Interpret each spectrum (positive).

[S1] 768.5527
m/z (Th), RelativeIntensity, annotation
146.982, 1.00, C2H5NaO4P+
184.074, 0.20, 
563.505, 0.43, C36H67O4+
585.487, 0.58, 
709.480, 0.19, C38H71NaO8P+
768.553, 0.07, precursor
Identity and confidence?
C41H80NNaO8P+; most likely C41H80NO8P as [M+Na]+. No structure assigned. Confidence 0.74. RT = 1179 s

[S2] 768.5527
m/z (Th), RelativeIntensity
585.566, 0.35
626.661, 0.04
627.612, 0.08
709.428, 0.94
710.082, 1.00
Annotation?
Ion formula probably C41H80NNaO8P+. A better scan would help confirm this. Some main peaks are unassigned, so the spectrum may be mixed. RT = 1179 s

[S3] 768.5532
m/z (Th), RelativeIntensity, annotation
146.982, 0.92, C2H5NaO4P+
184.074, 1.00, 
185.077, 0.15, 
186.078, 0.04, 
453.239, 0.03, 
563.505, 0.40, 
585.487, 0.60, 
709.480, 0.23, C38H71NaO8P+
768.554, 0.10, precursor
Annotation?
Ion formula probably C41H80NNaO8P+. Confidence 0.74. RT = 1187 s

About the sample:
Organism or sample type: Homo sapiens
Acquired on: LTQ Orbitrap Velos
Material: cells
Treatment: viral protein orf6 plasmid
Strain: HEK293T
Time: 48 h
Dataset: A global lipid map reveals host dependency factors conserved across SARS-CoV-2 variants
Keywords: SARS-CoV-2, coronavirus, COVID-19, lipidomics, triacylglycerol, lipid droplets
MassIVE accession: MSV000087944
